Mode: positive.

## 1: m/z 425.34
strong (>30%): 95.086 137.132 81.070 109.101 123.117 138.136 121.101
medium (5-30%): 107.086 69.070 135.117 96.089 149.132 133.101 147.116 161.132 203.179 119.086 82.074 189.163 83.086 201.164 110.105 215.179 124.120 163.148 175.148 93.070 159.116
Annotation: By mass alone: 137.132 C10H17+, 95.086 C7H11+, 81.070 C6H9+. No formula scored well. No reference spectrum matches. Retention time: 7.9 min.

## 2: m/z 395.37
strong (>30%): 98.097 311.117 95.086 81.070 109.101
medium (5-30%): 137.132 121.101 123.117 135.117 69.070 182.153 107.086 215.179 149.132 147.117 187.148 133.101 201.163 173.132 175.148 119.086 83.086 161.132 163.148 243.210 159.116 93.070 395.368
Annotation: By mass alone: 98.097 C6H12N+, 95.086 C7H11+, 81.070 C6H9+. No formula scored well. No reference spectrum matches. Retention time: 7.9 min.

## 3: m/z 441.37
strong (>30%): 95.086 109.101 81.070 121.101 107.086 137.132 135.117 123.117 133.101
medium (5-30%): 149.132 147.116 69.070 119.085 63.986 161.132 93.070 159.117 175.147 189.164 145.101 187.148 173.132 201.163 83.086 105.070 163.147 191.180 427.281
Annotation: By mass alone: 109.101 C8H13+, 95.086 C7H11+, 81.070 C6H9+. No formula scored well. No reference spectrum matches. Retention time: 7.9 min.

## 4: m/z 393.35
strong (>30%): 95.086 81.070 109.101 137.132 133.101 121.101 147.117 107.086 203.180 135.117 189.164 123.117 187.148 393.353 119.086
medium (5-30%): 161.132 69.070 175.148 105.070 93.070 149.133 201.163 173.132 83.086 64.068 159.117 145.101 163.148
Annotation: By mass alone: 109.101 C8H13+, 95.086 C7H11+, 81.070 C6H9+. No formula scored well. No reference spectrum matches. Retention time: 7.9 min.

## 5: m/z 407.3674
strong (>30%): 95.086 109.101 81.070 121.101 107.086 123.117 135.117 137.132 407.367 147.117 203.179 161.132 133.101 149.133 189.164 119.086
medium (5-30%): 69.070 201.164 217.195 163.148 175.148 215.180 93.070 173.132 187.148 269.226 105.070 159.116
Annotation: By mass alone: 109.101 C8H13+, 95.086 C7H11+, 81.070 C6H9+. No formula scored well. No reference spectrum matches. Retention time: 7.9 min.

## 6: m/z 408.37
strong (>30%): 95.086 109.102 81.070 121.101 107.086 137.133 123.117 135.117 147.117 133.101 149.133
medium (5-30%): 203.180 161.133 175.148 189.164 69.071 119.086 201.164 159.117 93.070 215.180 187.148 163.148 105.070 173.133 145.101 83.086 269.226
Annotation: Ion formula probably C30H47+. The selected precursor is its M+1 isotope peak. Confidence 0.74. Retention time: 7.9 min.

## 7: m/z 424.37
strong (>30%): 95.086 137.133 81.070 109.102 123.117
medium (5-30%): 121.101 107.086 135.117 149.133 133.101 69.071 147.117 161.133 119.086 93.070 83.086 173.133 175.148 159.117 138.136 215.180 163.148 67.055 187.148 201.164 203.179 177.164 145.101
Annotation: By mass alone: 137.133 C10H17+, 95.086 C7H11+, 81.070 C6H9+. No formula scored well. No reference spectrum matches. Retention time: 7.9 min.

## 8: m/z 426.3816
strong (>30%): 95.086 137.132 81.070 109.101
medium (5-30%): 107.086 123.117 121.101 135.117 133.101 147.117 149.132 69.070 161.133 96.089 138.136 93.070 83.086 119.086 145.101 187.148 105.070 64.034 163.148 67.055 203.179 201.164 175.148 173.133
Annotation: By mass alone: 137.132 C10H17+, 95.086 C7H11+, 81.070 C6H9+. No formula scored well. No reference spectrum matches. Retention time: 8.0 min.

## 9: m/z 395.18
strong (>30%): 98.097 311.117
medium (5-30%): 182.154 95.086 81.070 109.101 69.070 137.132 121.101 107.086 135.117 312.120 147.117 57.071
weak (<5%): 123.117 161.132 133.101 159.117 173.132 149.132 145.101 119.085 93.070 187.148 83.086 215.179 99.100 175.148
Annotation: By mass alone: 98.097 C6H12N+, 95.086 C7H11+, 81.070 C6H9+. No formula scored well. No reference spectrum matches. Retention time: 8.0 min.

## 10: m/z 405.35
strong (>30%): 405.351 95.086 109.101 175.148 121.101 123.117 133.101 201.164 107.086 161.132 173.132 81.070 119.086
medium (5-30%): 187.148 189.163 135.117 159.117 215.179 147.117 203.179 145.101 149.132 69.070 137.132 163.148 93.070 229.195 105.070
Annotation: By mass alone: 109.101 C8H13+, 107.086 C8H11+, 95.086 C7H11+. No formula scored well. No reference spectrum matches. Retention time: 8.0 min.

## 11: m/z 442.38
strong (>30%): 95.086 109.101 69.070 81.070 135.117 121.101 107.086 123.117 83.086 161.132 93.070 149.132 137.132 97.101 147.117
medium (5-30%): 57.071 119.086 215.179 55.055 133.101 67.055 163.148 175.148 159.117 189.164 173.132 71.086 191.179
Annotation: By mass alone: 109.101 C8H13+, 95.086 C7H11+, 69.070 C5H9+. No formula scored well. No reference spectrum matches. Retention time: 8.0 min.

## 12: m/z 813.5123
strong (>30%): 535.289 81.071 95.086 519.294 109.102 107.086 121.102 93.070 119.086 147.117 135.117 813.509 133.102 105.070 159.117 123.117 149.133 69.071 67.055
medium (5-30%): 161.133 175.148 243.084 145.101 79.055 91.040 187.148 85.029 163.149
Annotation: By mass alone: 109.102 C8H13+, 95.086 C7H11+, 81.071 C6H9+. No formula scored well. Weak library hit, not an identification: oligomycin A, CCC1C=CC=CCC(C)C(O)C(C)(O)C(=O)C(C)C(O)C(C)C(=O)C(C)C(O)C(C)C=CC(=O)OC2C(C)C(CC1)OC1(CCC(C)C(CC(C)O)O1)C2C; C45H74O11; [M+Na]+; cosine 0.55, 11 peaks. Retention time: 8.0 min.

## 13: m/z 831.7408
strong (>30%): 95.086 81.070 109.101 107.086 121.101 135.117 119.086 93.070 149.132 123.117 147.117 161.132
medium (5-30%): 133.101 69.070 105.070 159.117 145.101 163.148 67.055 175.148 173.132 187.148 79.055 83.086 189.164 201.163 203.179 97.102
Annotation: By mass alone: 109.101 C8H13+, 95.086 C7H11+, 81.070 C6H9+. No formula scored well. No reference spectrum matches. Retention time: 8.0 min.

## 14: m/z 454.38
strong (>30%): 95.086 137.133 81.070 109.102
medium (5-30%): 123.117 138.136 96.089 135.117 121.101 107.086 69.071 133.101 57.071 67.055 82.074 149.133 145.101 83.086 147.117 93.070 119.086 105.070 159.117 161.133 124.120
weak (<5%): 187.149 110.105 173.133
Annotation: By mass alone: 137.133 C10H17+, 95.086 C7H11+, 81.070 C6H9+. No formula scored well. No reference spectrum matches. Retention time: 8.0 min.

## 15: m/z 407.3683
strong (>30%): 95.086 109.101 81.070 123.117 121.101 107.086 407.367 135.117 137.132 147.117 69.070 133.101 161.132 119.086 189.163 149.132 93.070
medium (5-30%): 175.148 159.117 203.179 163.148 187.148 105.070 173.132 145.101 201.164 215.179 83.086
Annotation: By mass alone: 109.101 C8H13+, 95.086 C7H11+, 81.070 C6H9+. No formula scored well. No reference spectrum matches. Retention time: 8.0 min.

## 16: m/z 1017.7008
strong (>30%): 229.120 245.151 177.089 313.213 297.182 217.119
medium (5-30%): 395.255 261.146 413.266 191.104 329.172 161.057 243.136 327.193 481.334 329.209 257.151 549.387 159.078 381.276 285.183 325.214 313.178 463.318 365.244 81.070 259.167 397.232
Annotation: By mass alone: 81.070 C6H9+. No formula scored well. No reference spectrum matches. Retention time: 8.0 min.

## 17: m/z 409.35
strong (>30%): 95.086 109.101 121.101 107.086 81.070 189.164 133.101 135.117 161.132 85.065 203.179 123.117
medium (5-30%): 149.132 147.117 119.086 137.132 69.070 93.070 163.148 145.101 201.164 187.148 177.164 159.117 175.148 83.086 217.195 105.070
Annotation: By mass alone: 109.101 C8H13+, 107.086 C8H11+, 95.086 C7H11+. No formula scored well. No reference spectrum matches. Retention time: 8.0 min.

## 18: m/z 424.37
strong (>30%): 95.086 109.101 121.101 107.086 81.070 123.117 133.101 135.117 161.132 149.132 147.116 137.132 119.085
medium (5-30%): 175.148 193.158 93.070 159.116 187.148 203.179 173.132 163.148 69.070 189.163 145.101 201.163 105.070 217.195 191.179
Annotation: By mass alone: 109.101 C8H13+, 107.086 C8H11+, 95.086 C7H11+. No formula scored well. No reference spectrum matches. Retention time: 8.0 min.

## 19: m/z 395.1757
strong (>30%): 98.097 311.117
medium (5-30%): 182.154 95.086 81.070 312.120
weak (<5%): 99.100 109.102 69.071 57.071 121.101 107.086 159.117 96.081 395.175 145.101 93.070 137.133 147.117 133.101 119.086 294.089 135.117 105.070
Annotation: By mass alone: 98.097 C6H12N+, 95.086 C7H11+, 81.070 C6H9+. No formula scored well. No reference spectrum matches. Retention time: 8.0 min.

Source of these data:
Species: Euphorbiaceae
Mass spectrometer: Q-Exactive Plus
Preparation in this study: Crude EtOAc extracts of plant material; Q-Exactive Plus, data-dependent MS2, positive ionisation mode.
Setting: New Caledonia
Method: Q-Exactive Plus, ddMS2, positive mode
Extract: ethyl acetate
Material: plant crude extract
Dataset: New Caledonian Euphorbiaceae part1
